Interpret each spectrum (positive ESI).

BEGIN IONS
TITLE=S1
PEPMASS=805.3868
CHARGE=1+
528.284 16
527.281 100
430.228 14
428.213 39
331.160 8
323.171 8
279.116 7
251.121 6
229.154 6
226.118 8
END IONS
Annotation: Ion C37H57N8O10S+, likely [M+H]+ of C37H56N8O10S; structure open. Confidence 0.88. Retention 483 s.
Peak assignments: 430.228: C18H32N5O7+ | 229.154: C11H21N2O3+ | 226.118: C10H16N3O3+
Candidates for C37H56N8O10S [M+H]+, with the chance of each: CSCCC(N)C(=O)NC(Cc1ccccc1)C(=O)N1CCCC1C(=O)N1CCCC1C(=O)NC(CCC(N)=O)C(=O)NC(CO)C(=O)NC(C(=O)O)C(C)C (in silico) (19%) | not listed (81%)

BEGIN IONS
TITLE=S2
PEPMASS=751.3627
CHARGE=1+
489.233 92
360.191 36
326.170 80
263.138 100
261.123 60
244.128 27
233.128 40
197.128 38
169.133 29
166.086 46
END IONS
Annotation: Likely CC(C)C(NC(=O)C1CCCN1C(=O)C(N)Cc1ccc(O)cc1)C(=O)NC(CCC(=O)O)C(=O)N1CCCC1C(=O)NC(Cc1ccccc1)C(=O)O or a close isomer (C38H50N6O10, [M+H]+). Confidence 0.78. Retention 487 s.
Peak assignments: 489.233: C24H33N4O7+ | 360.191: C19H26N3O4+ | 326.170: C15H24N3O5+ | 263.138: C14H19N2O3+ | 261.123: C14H17N2O3+ | 244.128: C10H18N3O4+ | 233.128: C13H17N2O2+ | 197.128: C10H17N2O2+ | 169.133: C9H17N2O+ | 166.086: C9H12NO2+
Candidates for C38H50N6O10 [M+H]+, with the chance of each: CC(C)C(NC(=O)C1CCCN1C(=O)C(N)Cc1ccc(O)cc1)C(=O)NC(CCC(=O)O)C(=O)N1CCCC1C(=O)NC(Cc1ccccc1)C(=O)O (78%) | not listed (22%)

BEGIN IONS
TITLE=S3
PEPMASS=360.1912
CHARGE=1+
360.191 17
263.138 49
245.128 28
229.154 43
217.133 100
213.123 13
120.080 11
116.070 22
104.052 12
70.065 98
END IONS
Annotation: Ion C16H30N3O4S+, likely [M+H]+ of C16H29N3O4S; structure open. Confidence 0.76. Retention 486 s.
Peak assignments: 360.191: precursor | 263.138: C14H19N2O3+ | 245.128: C14H17N2O2+ | 229.154: C11H21N2O3+ | 217.133: C13H17N2O+ | 213.123: C10H17N2O3+ | 120.080: C8H10N+ | 116.070: C5H10NO2+ | 104.052: C4H10NS+ | 70.065: C4H8N+
Candidates for C16H29N3O4S [M+H]+, with the chance of each: Met-Pro-Ile, CCC(C)C(NC(=O)C1CCCN1C(=O)C(N)CCSC)C(=O)O (15%) | Met-Pro-Leu, CSCCC(N)C(=O)N1CCCC1C(=O)NC(CC(C)C)C(=O)O (8%) | Met-Ile-Pro, CCC(C)C(NC(=O)C(N)CCSC)C(=O)N1CCCC1C(=O)O (7%) | Met-Leu-Pro, CSCCC(N)C(=O)NC(CC(C)C)C(=O)N1CCCC1C(=O)O (3%) | not listed (67%)

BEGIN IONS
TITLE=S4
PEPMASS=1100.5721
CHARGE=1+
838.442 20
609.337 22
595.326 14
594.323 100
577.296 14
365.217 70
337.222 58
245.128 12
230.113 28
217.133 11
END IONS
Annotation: Composition C55H78N11O13+; not identified further. Likely class: Carboxylic acids and derivatives. Confidence 0.98. Retention 484 s.
Peak assignments: 838.442: C41H60N9O10+ | 365.217: C18H29N4O4+ | 337.222: C17H29N4O3+ | 245.128: C14H17N2O2+ | 230.113: C9H16N3O4+ | 217.133: C13H17N2O+

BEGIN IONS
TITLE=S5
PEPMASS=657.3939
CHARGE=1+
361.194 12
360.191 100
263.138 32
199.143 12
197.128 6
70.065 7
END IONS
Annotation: Likely CC(C)C(N)C(=O)NC(C(=O)NC(C(=O)N1CCCC1C(=O)N1CCCC1C(=O)NC(Cc1ccccc1)C(=O)O)C(C)C)C(C)C or a close isomer (C34H52N6O7, [M+H]+). Confidence 0.72. Retention 484 s.
Peak assignments: 360.191: C19H26N3O4+ | 263.138: C14H19N2O3+ | 199.143: C10H19N2O2+ | 197.128: C10H17N2O2+ | 70.065: C4H8N+
Candidates for C34H52N6O7 [M+H]+, with the chance of each: CC(C)C(N)C(=O)NC(C(=O)NC(C(=O)N1CCCC1C(=O)N1CCCC1C(=O)NC(Cc1ccccc1)C(=O)O)C(C)C)C(C)C (72%) | not listed (28%)

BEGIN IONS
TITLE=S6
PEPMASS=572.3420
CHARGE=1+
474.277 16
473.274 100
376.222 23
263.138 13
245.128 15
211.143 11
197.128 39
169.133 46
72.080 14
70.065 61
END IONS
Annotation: Tentatively CC(C)CC(NC(=O)C(Cc1ccccc1)NC(=O)C1CCCN1C(=O)C1CCCN1C(=O)C(N)C(C)C)C(=O)O or a related isomer (C30H45N5O6, [M+H]+). Likely class: Polypeptides. Confidence 0.60. Retention 489 s.
Peak assignments: 473.274: C25H37N4O5+ | 376.222: C20H30N3O4+ | 263.138: C14H19N2O3+ | 245.128: C14H17N2O2+ | 211.143: C11H19N2O2+ | 197.128: C10H17N2O2+ | 169.133: C9H17N2O+ | 72.080: C4H10N+ | 70.065: C4H8N+
Candidates for C30H45N5O6 [M+H]+, with the chance of each: CC(C)CC(NC(=O)C(Cc1ccccc1)NC(=O)C1CCCN1C(=O)C1CCCN1C(=O)C(N)C(C)C)C(=O)O (60%) | not listed (40%)

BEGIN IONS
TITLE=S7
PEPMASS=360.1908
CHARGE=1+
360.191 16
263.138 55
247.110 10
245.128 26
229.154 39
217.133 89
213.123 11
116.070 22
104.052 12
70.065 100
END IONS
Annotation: Candidate ion formulas, none certain: C19H26N3O4+, score 0.80. Top candidate: [M+H]+ of C19H25N3O4. Under C19H26N3O4+: assigned ions: 263.138 C14H19N2O3+, 247.110 C18H15O+, 245.128 C14H17N2O2+, 229.154 C11H21N2O3+, 217.133 C13H17N2O+, 213.123 C10H17N2O3+, 116.070 C5H10NO2+, 70.065 C4H8N+. Retention 489 s.

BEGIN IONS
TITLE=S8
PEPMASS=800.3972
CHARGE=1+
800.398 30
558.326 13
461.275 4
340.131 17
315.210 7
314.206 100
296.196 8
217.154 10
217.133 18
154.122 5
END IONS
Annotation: Ion formula probably C39H58N7O9S+. Confidence 0.66. Retention 487 s.
Peak assignments: 800.398: precursor | 314.206: C15H28N3O4+ | 296.196: C15H26N3O3+ | 217.154: C10H21N2O3+ | 217.133: C13H17N2O+ | 154.122: C9H16NO+

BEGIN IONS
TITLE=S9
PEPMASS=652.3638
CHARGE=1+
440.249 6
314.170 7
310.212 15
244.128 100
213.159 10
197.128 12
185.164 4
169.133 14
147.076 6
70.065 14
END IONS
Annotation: Ion C30H50N7O9+, likely [M+H]+ of C30H49N7O9; structure open. Confidence 0.88. Retention 483 s.
Peak assignments: 440.249: C20H34N5O6+ | 314.170: C14H24N3O5+ | 310.212: C16H28N3O3+ | 244.128: C10H18N3O4+ | 213.159: C11H21N2O2+ | 197.128: C10H17N2O2+ | 185.164: C10H21N2O+ | 169.133: C9H17N2O+ | 147.076: C5H11N2O3+ | 70.065: C4H8N+

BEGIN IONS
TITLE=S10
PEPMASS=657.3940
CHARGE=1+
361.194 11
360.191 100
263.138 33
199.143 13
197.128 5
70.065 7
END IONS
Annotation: Likely CC(C)C(N)C(=O)NC(C(=O)NC(C(=O)N1CCCC1C(=O)N1CCCC1C(=O)NC(Cc1ccccc1)C(=O)O)C(C)C)C(C)C or a close isomer (C34H52N6O7, [M+H]+). Likely class: Polypeptides. Confidence 0.72. Retention 487 s.
Peak assignments: 360.191: C19H26N3O4+ | 263.138: C14H19N2O3+ | 199.143: C10H19N2O2+ | 197.128: C10H17N2O2+ | 70.065: C4H8N+
Candidates for C34H52N6O7 [M+H]+, with the chance of each: CC(C)C(N)C(=O)NC(C(=O)NC(C(=O)N1CCCC1C(=O)N1CCCC1C(=O)NC(Cc1ccccc1)C(=O)O)C(C)C)C(C)C (72%) | not listed (28%)

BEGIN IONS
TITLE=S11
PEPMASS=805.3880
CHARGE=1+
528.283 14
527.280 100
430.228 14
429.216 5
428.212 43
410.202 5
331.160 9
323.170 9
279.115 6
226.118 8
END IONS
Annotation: Ion C37H57N8O10S+, likely [M+H]+ of C37H56N8O10S; structure open. Confidence 0.83. Retention 482 s.
Peak assignments: 430.228: C18H32N5O7+ | 428.212: C18H30N5O7+ | 410.202: C18H28N5O6+ | 331.160: C13H23N4O6+ | 323.170: C15H23N4O4+ | 226.118: C10H16N3O3+
Candidates for C37H56N8O10S [M+H]+, with the chance of each: CSCCC(N)C(=O)NC(Cc1ccccc1)C(=O)N1CCCC1C(=O)N1CCCC1C(=O)NC(CCC(N)=O)C(=O)NC(CO)C(=O)NC(C(=O)O)C(C)C (in silico) (21%) | not listed (79%)

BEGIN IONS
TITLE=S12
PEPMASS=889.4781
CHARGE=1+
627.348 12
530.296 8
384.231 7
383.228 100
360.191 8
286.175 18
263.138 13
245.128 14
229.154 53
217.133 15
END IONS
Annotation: Tentatively CCC(C)C(NC(=O)C1CCCN1C(=O)CNC(=O)C1CCCN1C(=O)C(Cc1ccccc1)NC(=O)C1CCCN1C(=O)C(Cc1ccc(O)cc1)NC(=O)C(N)C(C)C)C(=O)O or a related isomer (C46H64N8O10, [M+H]+). Confidence 0.51. Retention 488 s.
Peak assignments: 627.348: C32H47N6O7+ | 530.296: C27H40N5O6+ | 286.175: C13H24N3O4+ | 263.138: C14H19N2O3+ | 245.128: C14H17N2O2+ | 229.154: C11H21N2O3+ | 217.133: C13H17N2O+
Candidates for C46H64N8O10 [M+H]+, with the chance of each: CCC(C)C(NC(=O)C1CCCN1C(=O)CNC(=O)C1CCCN1C(=O)C(Cc1ccccc1)NC(=O)C1CCCN1C(=O)C(Cc1ccc(O)cc1)NC(=O)C(N)C(C)C)C(=O)O (30%) | not listed (70%)

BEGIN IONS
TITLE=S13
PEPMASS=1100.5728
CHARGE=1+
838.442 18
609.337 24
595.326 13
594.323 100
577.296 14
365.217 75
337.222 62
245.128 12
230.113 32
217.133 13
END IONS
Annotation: Composition C55H78N11O13+; not identified further. Likely class: Carboxylic acids and derivatives. Confidence 0.98. Retention 487 s.
Peak assignments: 838.442: C41H60N9O10+ | 365.217: C18H29N4O4+ | 337.222: C17H29N4O3+ | 245.128: C14H17N2O2+ | 230.113: C9H16N3O4+ | 217.133: C13H17N2O+

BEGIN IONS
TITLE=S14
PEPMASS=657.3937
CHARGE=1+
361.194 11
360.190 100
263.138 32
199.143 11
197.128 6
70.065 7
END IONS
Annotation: Likely CC(C)C(N)C(=O)NC(C(=O)NC(C(=O)N1CCCC1C(=O)N1CCCC1C(=O)NC(Cc1ccccc1)C(=O)O)C(C)C)C(C)C or a close isomer (C34H52N6O7, [M+H]+). Likely class: Polypeptides. Confidence 0.72. Retention 485 s.
Peak assignments: 360.190: C19H26N3O4+ | 263.138: C14H19N2O3+ | 199.143: C10H19N2O2+ | 197.128: C10H17N2O2+ | 70.065: C4H8N+
Candidates for C34H52N6O7 [M+H]+, with the chance of each: CC(C)C(N)C(=O)NC(C(=O)NC(C(=O)N1CCCC1C(=O)N1CCCC1C(=O)NC(Cc1ccccc1)C(=O)O)C(C)C)C(C)C (72%) | not listed (28%)

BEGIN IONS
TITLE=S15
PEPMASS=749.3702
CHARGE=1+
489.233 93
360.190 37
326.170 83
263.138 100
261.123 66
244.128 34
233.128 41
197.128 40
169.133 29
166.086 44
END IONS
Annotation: Fragments with one fitting formula: 169.133 C9H17N2O+, 166.086 C9H12NO2+. Retention 486 s.

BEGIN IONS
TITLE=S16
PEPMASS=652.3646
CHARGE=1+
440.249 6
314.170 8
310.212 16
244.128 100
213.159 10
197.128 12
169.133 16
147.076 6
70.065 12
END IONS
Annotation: Ion C30H50N7O9+, likely [M+H]+ of C30H49N7O9; structure open. Confidence 0.88. Retention 480 s.
Peak assignments: 440.249: C20H34N5O6+ | 314.170: C14H24N3O5+ | 310.212: C16H28N3O3+ | 244.128: C10H18N3O4+ | 213.159: C11H21N2O2+ | 197.128: C10H17N2O2+ | 169.133: C9H17N2O+ | 147.076: C5H11N2O3+ | 70.065: C4H8N+

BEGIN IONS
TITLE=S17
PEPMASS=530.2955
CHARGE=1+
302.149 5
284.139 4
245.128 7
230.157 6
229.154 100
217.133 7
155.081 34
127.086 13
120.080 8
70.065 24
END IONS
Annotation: Tentatively CCC(C)C(NC(=O)C1CCCN1C(=O)C(Cc1ccccc1)NC(=O)C1CCCN1C(=O)CN)C(=O)O or a related isomer (C27H39N5O6, [M+H]+). Likely class: Polypeptides. Confidence 0.53. Retention 482 s.
Peak assignments: 302.149: C16H20N3O3+ | 284.139: C16H18N3O2+ | 245.128: C14H17N2O2+ | 229.154: C11H21N2O3+ | 217.133: C13H17N2O+ | 155.081: C7H11N2O2+ | 127.086: C6H11N2O+ | 120.080: C8H10N+ | 70.065: C4H8N+
Candidates for C27H39N5O6 [M+H]+, with the chance of each: CCC(C)C(NC(=O)C1CCCN1C(=O)C(Cc1ccccc1)NC(=O)C1CCCN1C(=O)CN)C(=O)O (31%) | CC(C)CC(NC(=O)C1CCCN1C(=O)C(Cc1ccccc1)NC(=O)C1CCCN1C(=O)CN)C(=O)O (21%) | not listed (48%)

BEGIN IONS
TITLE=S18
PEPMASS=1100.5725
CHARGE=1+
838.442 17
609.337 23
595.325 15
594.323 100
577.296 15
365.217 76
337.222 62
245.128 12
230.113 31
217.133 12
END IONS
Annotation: Composition C55H78N11O13+; not identified further. Likely class: Carboxylic acids and derivatives. Confidence 0.98. Retention 486 s.
Peak assignments: 365.217: C18H29N4O4+ | 337.222: C17H29N4O3+ | 245.128: C14H17N2O2+ | 230.113: C9H16N3O4+ | 217.133: C13H17N2O+

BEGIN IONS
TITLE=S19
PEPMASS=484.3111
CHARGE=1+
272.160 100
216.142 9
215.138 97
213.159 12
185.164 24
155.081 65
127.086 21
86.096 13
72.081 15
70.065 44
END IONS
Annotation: Tentatively CC(C)CC(NC(=O)C(N)C(C)C)C(=O)NCC(=O)N1CCCC1C(=O)NC(C(=O)O)C(C)C or a related isomer (C23H41N5O6, [M+H]+). Likely class: Polypeptides. Confidence 0.52. Retention 480 s.
Peak assignments: 272.160: C12H22N3O4+ | 215.138: C10H19N2O3+ | 213.159: C11H21N2O2+ | 185.164: C10H21N2O+ | 155.081: C7H11N2O2+ | 127.086: C6H11N2O+ | 86.096: C5H12N+ | 72.081: C4H10N+ | 70.065: C4H8N+
Candidates for C23H41N5O6 [M+H]+, with the chance of each: CC(C)CC(NC(=O)C(N)C(C)C)C(=O)NCC(=O)N1CCCC1C(=O)NC(C(=O)O)C(C)C (32%) | CCC(C)C(NC(=O)C(N)C(C)C)C(=O)NCC(=O)N1CCCC1C(=O)NC(C(=O)O)C(C)C (in silico) (4%) | CCC(C)C(N)C(=O)NC(C(=O)NCC(=O)N1CCCC1C(=O)NC(C(=O)O)C(C)C)C(C)C (in silico) (4%) | not listed (60%)

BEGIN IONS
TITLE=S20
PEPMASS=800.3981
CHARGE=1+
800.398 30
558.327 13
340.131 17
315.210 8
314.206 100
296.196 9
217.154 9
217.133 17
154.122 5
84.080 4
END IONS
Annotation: Ion formula probably C39H58N7O9S+. Confidence 0.66. Retention 485 s.
Peak assignments: 800.398: precursor | 314.206: C15H28N3O4+ | 296.196: C15H26N3O3+ | 217.154: C10H21N2O3+ | 217.133: C13H17N2O+ | 154.122: C9H16NO+ | 84.080: C5H10N+

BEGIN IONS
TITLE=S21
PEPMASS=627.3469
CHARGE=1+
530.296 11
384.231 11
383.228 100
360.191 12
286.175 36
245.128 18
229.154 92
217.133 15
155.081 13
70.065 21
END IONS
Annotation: Likely Isoleucine, L-prolyl-phenylalanyl-prolylglycyl-prolyl-, CCC(C)C(NC(=O)C1CCCN1C(=O)CNC(=O)C1CCCN1C(=O)C(Cc1ccccc1)NC(=O)C1CCCN1)C(=O)O or a close isomer (C32H46N6O7, [M+H]+). Likely class: Polypeptides. Confidence 0.71. Retention 484 s.
Peak assignments: 530.296: C27H40N5O6+ | 383.228: C18H31N4O5+ | 360.191: C19H26N3O4+ | 286.175: C13H24N3O4+ | 245.128: C14H17N2O2+ | 229.154: C11H21N2O3+ | 217.133: C13H17N2O+ | 155.081: C7H11N2O2+ | 70.065: C4H8N+
Candidates for C32H46N6O7 [M+H]+, with the chance of each: Isoleucine, L-prolyl-phenylalanyl-prolylglycyl-prolyl-, CCC(C)C(NC(=O)C1CCCN1C(=O)CNC(=O)C1CCCN1C(=O)C(Cc1ccccc1)NC(=O)C1CCCN1)C(=O)O (71%) | CC(C)CC(NC(=O)C1CCCN1C(=O)CNC(=O)C1CCCN1C(=O)C(Cc1ccccc1)NC(=O)C1CCCN1)C(=O)O (in silico) (3%) | not listed (26%)

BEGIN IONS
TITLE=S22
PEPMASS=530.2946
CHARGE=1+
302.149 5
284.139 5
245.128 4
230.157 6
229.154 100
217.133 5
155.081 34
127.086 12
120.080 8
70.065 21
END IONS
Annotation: Tentatively CCC(C)C(NC(=O)C1CCCN1C(=O)C(Cc1ccccc1)NC(=O)C1CCCN1C(=O)CN)C(=O)O or a related isomer (C27H39N5O6, [M+H]+). Likely class: Polypeptides. Confidence 0.53. Retention 482 s.
Peak assignments: 302.149: C16H20N3O3+ | 284.139: C16H18N3O2+ | 245.128: C14H17N2O2+ | 229.154: C11H21N2O3+ | 217.133: C13H17N2O+ | 155.081: C7H11N2O2+ | 127.086: C6H11N2O+ | 120.080: C8H10N+ | 70.065: C4H8N+
Candidates for C27H39N5O6 [M+H]+, with the chance of each: CCC(C)C(NC(=O)C1CCCN1C(=O)C(Cc1ccccc1)NC(=O)C1CCCN1C(=O)CN)C(=O)O (32%) | CC(C)CC(NC(=O)C1CCCN1C(=O)C(Cc1ccccc1)NC(=O)C1CCCN1C(=O)CN)C(=O)O (21%) | not listed (47%)

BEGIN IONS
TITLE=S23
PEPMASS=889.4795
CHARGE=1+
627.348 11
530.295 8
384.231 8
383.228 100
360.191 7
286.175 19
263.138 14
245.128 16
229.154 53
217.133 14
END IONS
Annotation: Tentatively CCC(C)C(NC(=O)C1CCCN1C(=O)CNC(=O)C1CCCN1C(=O)C(Cc1ccccc1)NC(=O)C1CCCN1C(=O)C(Cc1ccc(O)cc1)NC(=O)C(N)C(C)C)C(=O)O or a related isomer (C46H64N8O10, [M+H]+). Likely class: Carboxylic acids and derivatives. Confidence 0.51. Retention 489 s.
Peak assignments: 627.348: C32H47N6O7+ | 286.175: C13H24N3O4+ | 263.138: C14H19N2O3+ | 245.128: C14H17N2O2+ | 229.154: C11H21N2O3+ | 217.133: C13H17N2O+
Candidates for C46H64N8O10 [M+H]+, with the chance of each: CCC(C)C(NC(=O)C1CCCN1C(=O)CNC(=O)C1CCCN1C(=O)C(Cc1ccccc1)NC(=O)C1CCCN1C(=O)C(Cc1ccc(O)cc1)NC(=O)C(N)C(C)C)C(=O)O (30%) | not listed (70%)

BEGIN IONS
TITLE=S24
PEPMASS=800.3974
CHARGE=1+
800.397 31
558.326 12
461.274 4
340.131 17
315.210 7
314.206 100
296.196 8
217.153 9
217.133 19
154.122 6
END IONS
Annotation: Ion formula probably C39H58N7O9S+. Confidence 0.66. Retention 486 s.
Peak assignments: 800.397: precursor | 314.206: C15H28N3O4+ | 296.196: C15H26N3O3+ | 217.153: C10H21N2O3+ | 217.133: C13H17N2O+ | 154.122: C9H16NO+

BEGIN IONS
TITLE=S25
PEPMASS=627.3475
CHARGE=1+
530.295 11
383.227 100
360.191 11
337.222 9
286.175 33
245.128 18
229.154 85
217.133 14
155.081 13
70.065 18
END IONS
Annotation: Likely Isoleucine, L-prolyl-phenylalanyl-prolylglycyl-prolyl-, CCC(C)C(NC(=O)C1CCCN1C(=O)CNC(=O)C1CCCN1C(=O)C(Cc1ccccc1)NC(=O)C1CCCN1)C(=O)O or a close isomer (C32H46N6O7, [M+H]+). Likely class: Polypeptides. Confidence 0.71. Retention 486 s.
Peak assignments: 530.295: C27H40N5O6+ | 383.227: C18H31N4O5+ | 360.191: C19H26N3O4+ | 337.222: C17H29N4O3+ | 286.175: C13H24N3O4+ | 245.128: C14H17N2O2+ | 229.154: C11H21N2O3+ | 217.133: C13H17N2O+ | 155.081: C7H11N2O2+ | 70.065: C4H8N+
Candidates for C32H46N6O7 [M+H]+, with the chance of each: Isoleucine, L-prolyl-phenylalanyl-prolylglycyl-prolyl-, CCC(C)C(NC(=O)C1CCCN1C(=O)CNC(=O)C1CCCN1C(=O)C(Cc1ccccc1)NC(=O)C1CCCN1)C(=O)O (71%) | CC(C)CC(NC(=O)C1CCCN1C(=O)CNC(=O)C1CCCN1C(=O)C(Cc1ccccc1)NC(=O)C1CCCN1)C(=O)O (in silico) (3%) | not listed (26%)

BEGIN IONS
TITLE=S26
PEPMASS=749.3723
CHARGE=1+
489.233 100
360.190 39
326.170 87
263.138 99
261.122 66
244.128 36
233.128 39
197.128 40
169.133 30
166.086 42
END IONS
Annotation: Fragments with one fitting formula: 169.133 C9H17N2O+, 166.086 C9H12NO2+. Candidate ion formulas, none certain: C40H53N4O10+, score 0.15. Retention 484 s.

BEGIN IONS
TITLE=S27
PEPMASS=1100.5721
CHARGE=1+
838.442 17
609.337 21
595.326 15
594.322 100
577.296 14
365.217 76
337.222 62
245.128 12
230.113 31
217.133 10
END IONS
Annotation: Composition C55H78N11O13+; not identified further. Likely class: Carboxylic acids and derivatives. Confidence 0.98. Retention 488 s.
Peak assignments: 365.217: C18H29N4O4+ | 337.222: C17H29N4O3+ | 245.128: C14H17N2O2+ | 230.113: C9H16N3O4+ | 217.133: C13H17N2O+

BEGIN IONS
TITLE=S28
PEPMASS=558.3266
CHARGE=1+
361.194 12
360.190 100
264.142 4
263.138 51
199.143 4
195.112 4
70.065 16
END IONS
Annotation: Tentatively CC(C)C(N)C(=O)NC(C(=O)N1CCCC1C(=O)N1CCCC1C(=O)NC(Cc1ccccc1)C(=O)O)C(C)C or a related isomer (C29H43N5O6, [M+H]+). Likely class: Polypeptides. Confidence 0.55. Retention 482 s.
Peak assignments: 360.190: C19H26N3O4+ | 263.138: C14H19N2O3+ | 199.143: C10H19N2O2+ | 195.112: C10H15N2O2+ | 70.065: C4H8N+
Candidates for C29H43N5O6 [M+H]+, with the chance of each: CC(C)C(N)C(=O)NC(C(=O)N1CCCC1C(=O)N1CCCC1C(=O)NC(Cc1ccccc1)C(=O)O)C(C)C (55%) | not listed (45%)

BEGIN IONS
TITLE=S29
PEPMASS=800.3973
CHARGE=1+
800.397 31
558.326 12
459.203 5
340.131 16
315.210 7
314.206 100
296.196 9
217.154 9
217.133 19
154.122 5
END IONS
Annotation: Ion formula probably C39H58N7O9S+. Confidence 0.66. Retention 488 s.
Peak assignments: 800.397: precursor | 314.206: C15H28N3O4+ | 296.196: C15H26N3O3+ | 217.154: C10H21N2O3+ | 217.133: C13H17N2O+ | 154.122: C9H16NO+

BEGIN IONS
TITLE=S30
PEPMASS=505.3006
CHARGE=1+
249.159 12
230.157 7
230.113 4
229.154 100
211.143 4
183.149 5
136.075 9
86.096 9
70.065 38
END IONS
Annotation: Tentatively CCC(C)C(NC(=O)C1CCCN1C(=O)C(NC(=O)C(N)Cc1ccc(O)cc1)C(C)CC)C(=O)O or a related isomer (C26H40N4O6, [M+H]+). Confidence 0.53. Retention 489 s.
Peak assignments: 249.159: C14H21N2O2+ | 230.113: C9H16N3O4+ | 229.154: C11H21N2O3+ | 211.143: C11H19N2O2+ | 183.149: C10H19N2O+ | 136.075: C8H10NO+ | 86.096: C5H12N+ | 70.065: C4H8N+

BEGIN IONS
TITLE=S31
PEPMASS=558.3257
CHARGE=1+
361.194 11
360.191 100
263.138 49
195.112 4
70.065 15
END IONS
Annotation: Tentatively CC(C)C(N)C(=O)NC(C(=O)N1CCCC1C(=O)N1CCCC1C(=O)NC(Cc1ccccc1)C(=O)O)C(C)C or a related isomer (C29H43N5O6, [M+H]+). Confidence 0.55. Retention 482 s.
Peak assignments: 360.191: C19H26N3O4+ | 263.138: C14H19N2O3+ | 195.112: C10H15N2O2+ | 70.065: C4H8N+
Candidates for C29H43N5O6 [M+H]+, with the chance of each: CC(C)C(N)C(=O)NC(C(=O)N1CCCC1C(=O)N1CCCC1C(=O)NC(Cc1ccccc1)C(=O)O)C(C)C (55%) | not listed (45%)

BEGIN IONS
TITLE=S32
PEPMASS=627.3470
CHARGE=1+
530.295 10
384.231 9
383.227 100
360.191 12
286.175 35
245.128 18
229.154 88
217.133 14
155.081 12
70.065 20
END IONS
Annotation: Likely Isoleucine, L-prolyl-phenylalanyl-prolylglycyl-prolyl-, CCC(C)C(NC(=O)C1CCCN1C(=O)CNC(=O)C1CCCN1C(=O)C(Cc1ccccc1)NC(=O)C1CCCN1)C(=O)O or a close isomer (C32H46N6O7, [M+H]+). Likely class: Polypeptides. Confidence 0.71. Retention 485 s.
Peak assignments: 530.295: C27H40N5O6+ | 383.227: C18H31N4O5+ | 360.191: C19H26N3O4+ | 286.175: C13H24N3O4+ | 245.128: C14H17N2O2+ | 229.154: C11H21N2O3+ | 217.133: C13H17N2O+ | 155.081: C7H11N2O2+ | 70.065: C4H8N+
Candidates for C32H46N6O7 [M+H]+, with the chance of each: Isoleucine, L-prolyl-phenylalanyl-prolylglycyl-prolyl-, CCC(C)C(NC(=O)C1CCCN1C(=O)CNC(=O)C1CCCN1C(=O)C(Cc1ccccc1)NC(=O)C1CCCN1)C(=O)O (71%) | CC(C)CC(NC(=O)C1CCCN1C(=O)CNC(=O)C1CCCN1C(=O)C(Cc1ccccc1)NC(=O)C1CCCN1)C(=O)O (in silico) (3%) | not listed (26%)

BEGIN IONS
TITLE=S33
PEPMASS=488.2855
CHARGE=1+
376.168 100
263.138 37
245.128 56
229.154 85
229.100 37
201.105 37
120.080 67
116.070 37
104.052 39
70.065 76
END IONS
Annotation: Fragments with one fitting formula: 120.080 C8H10N+, 116.070 C5H10NO2+, 70.065 C4H8N+. Possible markers: 120.080 (phenylalanine immonium), 70.065 (proline immonium). Retention 489 s.

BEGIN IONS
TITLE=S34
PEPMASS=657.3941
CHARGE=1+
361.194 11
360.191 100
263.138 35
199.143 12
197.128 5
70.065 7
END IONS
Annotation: Likely CC(C)C(N)C(=O)NC(C(=O)NC(C(=O)N1CCCC1C(=O)N1CCCC1C(=O)NC(Cc1ccccc1)C(=O)O)C(C)C)C(C)C or a close isomer (C34H52N6O7, [M+H]+). Confidence 0.72. Retention 486 s.
Peak assignments: 360.191: C19H26N3O4+ | 263.138: C14H19N2O3+ | 199.143: C10H19N2O2+ | 197.128: C10H17N2O2+ | 70.065: C4H8N+
Candidates for C34H52N6O7 [M+H]+, with the chance of each: CC(C)C(N)C(=O)NC(C(=O)NC(C(=O)N1CCCC1C(=O)N1CCCC1C(=O)NC(Cc1ccccc1)C(=O)O)C(C)C)C(C)C (72%) | not listed (28%)

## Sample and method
Source: Archangium primigenium
Mass spectrometer: Orbitrap Fusion
Sample metadata: method: Orbitrap Fusion
Title: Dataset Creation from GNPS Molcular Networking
